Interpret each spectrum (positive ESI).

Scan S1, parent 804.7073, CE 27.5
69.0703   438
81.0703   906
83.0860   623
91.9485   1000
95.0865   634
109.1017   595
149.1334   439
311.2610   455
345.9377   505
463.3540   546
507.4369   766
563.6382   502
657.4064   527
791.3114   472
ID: Tentative composition C50H94NO6+. Confidence 0.71. RT = 1163 s.
Fragment ions: 69.0703 C5H9+; 81.0703 C6H9+; 83.0860 C6H11+; 95.0865 C7H11+; 109.1017 C8H13+; 149.1334 C11H17+; 311.2610 C19H35O3+

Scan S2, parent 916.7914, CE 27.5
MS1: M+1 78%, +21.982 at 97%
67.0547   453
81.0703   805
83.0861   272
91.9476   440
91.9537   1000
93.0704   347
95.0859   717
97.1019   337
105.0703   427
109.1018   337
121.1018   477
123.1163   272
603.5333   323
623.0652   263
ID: Tentative composition C57H106NO7+. A better scan would help confirm this. Confidence 0.79. RT = 1163 s.
Fragment ions: 67.0547 C5H7+; 81.0703 C6H9+; 83.0861 C6H11+; 93.0704 C7H9+; 95.0859 C7H11+; 97.1019 C7H13+; 105.0703 C8H9+; 109.1018 C8H13+; 121.1018 C9H13+; 123.1163 C9H15+; 603.5333 C39H71O4+

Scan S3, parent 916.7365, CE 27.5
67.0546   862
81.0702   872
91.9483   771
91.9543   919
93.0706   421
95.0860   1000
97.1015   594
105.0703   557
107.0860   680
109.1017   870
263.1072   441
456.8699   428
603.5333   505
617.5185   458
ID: Tentative composition C59H98NO6+. A better scan would help confirm this. Confidence 0.72. The spectrum may be mixed. RT = 1163 s.
Fragment ions: 67.0546 C5H7+; 81.0702 C6H9+; 93.0706 C7H9+; 95.0860 C7H11+; 97.1015 C7H13+; 105.0703 C8H9+; 107.0860 C8H11+; 109.1017 C8H13+; 263.1072 C18H15O2+; 603.5333 C39H71O4+

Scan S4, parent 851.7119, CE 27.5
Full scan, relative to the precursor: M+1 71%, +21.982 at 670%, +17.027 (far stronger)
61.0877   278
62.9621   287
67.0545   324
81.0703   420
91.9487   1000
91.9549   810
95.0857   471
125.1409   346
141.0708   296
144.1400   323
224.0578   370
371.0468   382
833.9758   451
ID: Tentative composition C55H95O6+. Another ion of the same compound would help confirm this. Some main peaks are unassigned, so the spectrum may be mixed. RT = 1164 s

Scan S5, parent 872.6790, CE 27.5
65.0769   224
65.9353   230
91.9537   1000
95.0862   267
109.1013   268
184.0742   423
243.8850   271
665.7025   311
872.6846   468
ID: By mass alone: 109.1013 C8H13+, 95.0862 C7H11+. RT = 1164 s

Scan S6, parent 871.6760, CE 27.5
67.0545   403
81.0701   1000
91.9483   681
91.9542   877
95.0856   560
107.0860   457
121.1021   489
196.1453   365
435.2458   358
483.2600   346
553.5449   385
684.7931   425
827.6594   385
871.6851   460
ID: Tentative composition C55H92NaO6+. Another ion of the same compound would help confirm this. The spectrum may be mixed. RT = 1164 s

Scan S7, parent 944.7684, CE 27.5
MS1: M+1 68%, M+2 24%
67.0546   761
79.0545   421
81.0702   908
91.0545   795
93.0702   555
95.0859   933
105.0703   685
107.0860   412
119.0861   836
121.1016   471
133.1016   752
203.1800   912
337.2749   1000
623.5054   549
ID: Tentative composition C61H100NO6+. RT = 1165 s

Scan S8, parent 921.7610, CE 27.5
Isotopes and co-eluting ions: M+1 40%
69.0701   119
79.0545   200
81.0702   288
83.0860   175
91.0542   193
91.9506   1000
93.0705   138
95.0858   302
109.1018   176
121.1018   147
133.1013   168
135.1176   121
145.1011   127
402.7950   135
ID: By mass alone: 145.1011 C11H13+, 135.1176 C10H15+, 133.1013 C10H13+, 121.1018 C9H13+, 109.1018 C8H13+, 95.0858 C7H11+, 93.0705 C7H9+, 91.0542 C7H7+, 83.0860 C6H11+, 81.0702 C6H9+, 79.0545 C6H7+, 69.0701 C5H9+. Commonly read as 91.0542 (benzyl or tropylium), though other structures fit. RT = 1165 s

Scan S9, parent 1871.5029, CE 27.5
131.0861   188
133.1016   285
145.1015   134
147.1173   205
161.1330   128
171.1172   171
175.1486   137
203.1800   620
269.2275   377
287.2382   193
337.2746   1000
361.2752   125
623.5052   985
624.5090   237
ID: Tentative composition C122H200NO12+. RT = 1165 s.
Fragment ions: 131.0861 C10H11+; 133.1016 C10H13+; 145.1015 C11H13+; 147.1173 C11H15+; 161.1330 C12H17+; 171.1172 C13H15+; 175.1486 C13H19+; 203.1800 C15H23+; 269.2275 C20H29+; 287.2382 C20H31O+; 337.2746 C21H37O3+; 361.2752 C23H37O3+

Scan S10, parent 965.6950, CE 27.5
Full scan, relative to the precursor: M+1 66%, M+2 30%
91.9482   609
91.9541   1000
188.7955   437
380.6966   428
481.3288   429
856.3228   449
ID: Composition C61H98KO6+; not identified further. Another ion of the same compound would help confirm this. Some main peaks are unassigned, so the spectrum may be mixed. RT = 1166 s

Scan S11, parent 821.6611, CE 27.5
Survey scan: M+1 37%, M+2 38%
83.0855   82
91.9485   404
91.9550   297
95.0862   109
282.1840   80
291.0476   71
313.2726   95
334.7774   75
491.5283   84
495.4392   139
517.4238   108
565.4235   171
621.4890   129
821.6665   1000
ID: Tentative composition C51H90NaO6+. A better scan would help confirm this. Confidence 0.76. RT = 1166 s.
Fragment ions: 83.0855 C6H11+; 95.0862 C7H11+; 282.1840 C16H26O4+•; 313.2726 C19H37O3+; 565.4235 C35H58NaO4+; 621.4890 C39H66NaO4+; 821.6665 C51H90NaO6+ precursor

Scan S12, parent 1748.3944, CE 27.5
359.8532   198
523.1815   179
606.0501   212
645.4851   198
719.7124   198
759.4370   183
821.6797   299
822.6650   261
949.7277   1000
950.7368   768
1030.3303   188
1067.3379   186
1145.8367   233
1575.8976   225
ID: Tentative composition C112H188NaO12+. Another ion of the same compound would help confirm this. Some main peaks are unassigned, so the spectrum may be mixed. RT = 1166 s

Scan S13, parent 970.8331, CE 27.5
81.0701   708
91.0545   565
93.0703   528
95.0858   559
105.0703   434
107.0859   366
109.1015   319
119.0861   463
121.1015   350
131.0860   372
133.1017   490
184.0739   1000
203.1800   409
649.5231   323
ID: By mass alone: 133.1017 C10H13+, 131.0860 C10H11+, 121.1015 C9H13+, 119.0861 C9H11+, 109.1015 C8H13+, 107.0859 C8H11+, 105.0703 C8H9+, 95.0858 C7H11+, 93.0703 C7H9+, 91.0545 C7H7+, 81.0701 C6H9+. Commonly read as 91.0545 (benzyl or tropylium), though other structures fit. The spectrum may be mixed. RT = 1166 s

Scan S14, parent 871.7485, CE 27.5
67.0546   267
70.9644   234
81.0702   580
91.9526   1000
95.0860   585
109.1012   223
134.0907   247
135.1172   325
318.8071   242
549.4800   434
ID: Composition C54H99N2O6+; not identified further. Another ion of the same compound would help confirm this. Confidence 0.93. RT = 1167 s.
Fragment ions: 67.0546 C5H7+; 81.0702 C6H9+; 95.0860 C7H11+; 109.1012 C8H13+; 135.1172 C10H15+; 549.4800 C34H63NO4+•

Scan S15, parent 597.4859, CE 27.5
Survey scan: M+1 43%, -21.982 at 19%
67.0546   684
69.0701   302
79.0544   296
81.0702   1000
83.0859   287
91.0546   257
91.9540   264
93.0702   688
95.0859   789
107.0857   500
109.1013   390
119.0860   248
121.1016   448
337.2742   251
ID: Tentative composition C39H65O4+. RT = 1168 s.
Fragment ions: 67.0546 C5H7+; 69.0701 C5H9+; 79.0544 C6H7+; 81.0702 C6H9+; 83.0859 C6H11+; 91.0546 C7H7+; 93.0702 C7H9+; 95.0859 C7H11+; 107.0857 C8H11+; 109.1013 C8H13+; 119.0860 C9H11+; 121.1016 C9H13+; 337.2742 C21H37O3+

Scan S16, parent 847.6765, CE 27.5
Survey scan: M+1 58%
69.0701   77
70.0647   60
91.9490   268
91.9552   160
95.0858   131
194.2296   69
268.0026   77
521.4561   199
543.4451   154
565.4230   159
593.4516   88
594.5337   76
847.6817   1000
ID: By mass alone: 95.0858 C7H11+, 70.0647 C4H8N+, 69.0701 C5H9+. Commonly read as 70.0647 (proline immonium), though other structures fit. RT = 1168 s

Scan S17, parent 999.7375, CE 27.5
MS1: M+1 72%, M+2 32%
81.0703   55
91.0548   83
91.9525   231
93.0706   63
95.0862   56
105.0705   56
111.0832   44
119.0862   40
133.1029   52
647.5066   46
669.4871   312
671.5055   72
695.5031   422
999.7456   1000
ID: C65H100NaO6+; most likely C65H100O6 as [M+Na]+. No structure assigned. A better scan would help confirm this. Confidence 0.88. RT = 1168 s.
Fragment ions: 81.0703 C6H9+; 91.0548 C7H7+; 93.0706 C7H9+; 95.0862 C7H11+; 105.0705 C8H9+; 119.0862 C9H11+; 999.7456 C65H100NaO6+ precursor

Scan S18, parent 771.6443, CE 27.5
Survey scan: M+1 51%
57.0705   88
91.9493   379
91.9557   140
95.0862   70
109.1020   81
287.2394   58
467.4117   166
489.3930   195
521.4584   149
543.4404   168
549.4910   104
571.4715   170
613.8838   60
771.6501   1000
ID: Tentative composition C47H88NaO6+. A better scan would help confirm this. Confidence 0.90. RT = 1168 s.
Fragment ions: 57.0705 C4H9+; 95.0862 C7H11+; 109.1020 C8H13+; 287.2394 C20H31O+; 543.4404 C33H60NaO4+; 571.4715 C35H64NaO4+; 771.6501 C47H88NaO6+ precursor

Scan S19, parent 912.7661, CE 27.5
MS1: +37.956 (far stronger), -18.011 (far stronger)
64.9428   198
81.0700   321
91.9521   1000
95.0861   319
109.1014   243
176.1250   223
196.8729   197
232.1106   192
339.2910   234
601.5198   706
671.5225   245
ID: Tentative composition C57H102NO7+. A better scan would help confirm this. Confidence 0.80. RT = 1169 s.
Fragment ions: 81.0700 C6H9+; 95.0861 C7H11+; 109.1014 C8H13+; 232.1106 C14H16O3+•; 339.2910 C21H39O3+; 601.5198 C39H69O4+; 671.5225 C42H71O6+

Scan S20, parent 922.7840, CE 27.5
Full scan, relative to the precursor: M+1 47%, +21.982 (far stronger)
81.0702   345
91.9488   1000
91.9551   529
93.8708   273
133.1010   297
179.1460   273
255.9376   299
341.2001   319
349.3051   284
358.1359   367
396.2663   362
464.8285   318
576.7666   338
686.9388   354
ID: Tentative composition C59H104NO6+. Some main peaks are unassigned, so the spectrum may be mixed. RT = 1169 s

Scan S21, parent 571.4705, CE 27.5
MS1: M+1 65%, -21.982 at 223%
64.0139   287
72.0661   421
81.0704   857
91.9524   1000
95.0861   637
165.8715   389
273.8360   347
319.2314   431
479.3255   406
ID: Composition C37H63O4+; not identified further. A better scan would help confirm this. Some main peaks are unassigned, so the spectrum may be mixed. RT = 1169 s

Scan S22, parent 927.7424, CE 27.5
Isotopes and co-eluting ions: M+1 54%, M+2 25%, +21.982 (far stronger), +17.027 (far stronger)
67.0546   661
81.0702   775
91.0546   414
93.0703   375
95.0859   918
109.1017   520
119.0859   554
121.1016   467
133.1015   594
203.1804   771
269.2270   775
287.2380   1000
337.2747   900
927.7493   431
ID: Tentative composition C59H100NaO6+. RT = 1171 s.
Fragment ions: 67.0546 C5H7+; 81.0702 C6H9+; 91.0546 C7H7+; 93.0703 C7H9+; 95.0859 C7H11+; 109.1017 C8H13+; 119.0859 C9H11+; 121.1016 C9H13+; 133.1015 C10H13+; 203.1804 C15H23+; 269.2270 C20H29+; 287.2380 C20H31O+; 927.7493 C59H100NaO6+ precursor

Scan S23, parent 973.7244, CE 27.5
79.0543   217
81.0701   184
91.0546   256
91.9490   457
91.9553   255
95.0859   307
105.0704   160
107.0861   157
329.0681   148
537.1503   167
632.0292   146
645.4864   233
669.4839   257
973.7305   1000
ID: Composition C63H98NaO6+; not identified further. A better scan would help confirm this. Confidence 0.92. The spectrum may be mixed. RT = 1172 s.
Fragment ions: 79.0543 C6H7+; 81.0701 C6H9+; 91.0546 C7H7+; 95.0859 C7H11+; 105.0704 C8H9+; 107.0861 C8H11+; 669.4839 C43H66NaO4+; 973.7305 C63H98NaO6+ precursor

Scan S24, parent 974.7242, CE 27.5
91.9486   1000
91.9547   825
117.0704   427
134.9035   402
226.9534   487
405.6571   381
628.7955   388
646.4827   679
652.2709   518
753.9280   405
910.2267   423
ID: Tentative composition C63H98NaO6+. The selected precursor is its M+1 isotope peak. The spectrum may be mixed. RT = 1172 s

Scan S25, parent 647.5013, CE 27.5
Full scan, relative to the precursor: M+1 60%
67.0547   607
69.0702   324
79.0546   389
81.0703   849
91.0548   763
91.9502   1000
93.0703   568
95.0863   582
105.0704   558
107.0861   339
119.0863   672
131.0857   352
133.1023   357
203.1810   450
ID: Tentative composition C43H67O4+. A better scan would help confirm this. Confidence 0.86. RT = 1174 s.
Fragment ions: 67.0547 C5H7+; 69.0702 C5H9+; 79.0546 C6H7+; 81.0703 C6H9+; 91.0548 C7H7+; 93.0703 C7H9+; 95.0863 C7H11+; 105.0704 C8H9+; 107.0861 C8H11+; 119.0863 C9H11+; 131.0857 C10H11+; 133.1023 C10H13+; 203.1810 C15H23+

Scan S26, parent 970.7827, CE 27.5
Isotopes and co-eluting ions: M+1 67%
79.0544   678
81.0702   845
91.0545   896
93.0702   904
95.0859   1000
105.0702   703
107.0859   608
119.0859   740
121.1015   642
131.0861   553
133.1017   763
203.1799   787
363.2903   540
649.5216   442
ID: Tentative composition C63H102NO6+. RT = 1174 s

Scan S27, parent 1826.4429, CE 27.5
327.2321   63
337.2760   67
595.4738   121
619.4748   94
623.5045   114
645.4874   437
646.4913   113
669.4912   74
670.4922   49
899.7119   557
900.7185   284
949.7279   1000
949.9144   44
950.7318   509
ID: Tentative composition C120H193O12+. Another ion of the same compound would help confirm this. Some main peaks are unassigned, so the spectrum may be mixed. RT = 1174 s

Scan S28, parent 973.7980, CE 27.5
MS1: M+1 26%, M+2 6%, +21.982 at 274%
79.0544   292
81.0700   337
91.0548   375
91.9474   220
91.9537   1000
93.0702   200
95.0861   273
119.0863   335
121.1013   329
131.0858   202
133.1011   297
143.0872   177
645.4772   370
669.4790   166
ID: Tentative composition C62H105N2O6+. Another ion of the same compound would help confirm this. Confidence 0.64. RT = 1174 s.
Fragment ions: 79.0544 C6H7+; 81.0700 C6H9+; 91.0548 C7H7+; 93.0702 C7H9+; 95.0861 C7H11+; 119.0863 C9H11+; 121.1013 C9H13+; 131.0858 C10H11+; 133.1011 C10H13+; 645.4772 C42H63NO4+•

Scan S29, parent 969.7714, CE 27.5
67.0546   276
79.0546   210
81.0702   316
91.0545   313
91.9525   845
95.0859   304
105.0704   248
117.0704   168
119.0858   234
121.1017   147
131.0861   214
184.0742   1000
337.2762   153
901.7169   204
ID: Mass differences fit C5H8 to 901.7169. By mass alone: 131.0861 C10H11+, 121.1017 C9H13+, 119.0858 C9H11+, 117.0704 C9H9+, 105.0704 C8H9+, 95.0859 C7H11+, 91.0545 C7H7+, 81.0702 C6H9+, 79.0546 C6H7+, 67.0546 C5H7+. Commonly read as 91.0545 (benzyl or tropylium), though other structures fit. RT = 1175 s

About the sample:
Organism or sample type: Mus musculus
Acquired on: Thermo Q Exactive Orbitrap
Study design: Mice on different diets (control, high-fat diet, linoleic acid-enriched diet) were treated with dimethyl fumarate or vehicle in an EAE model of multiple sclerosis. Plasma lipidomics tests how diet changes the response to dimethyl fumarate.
Medium: high-fat diet
Material: blood plasma
Treatment: dimethyl fumarate
This injection: chromatography: Reversed phase; Thermo Acclaim C30 (150 x 2.1mm,3um); diet: HFD
Dataset: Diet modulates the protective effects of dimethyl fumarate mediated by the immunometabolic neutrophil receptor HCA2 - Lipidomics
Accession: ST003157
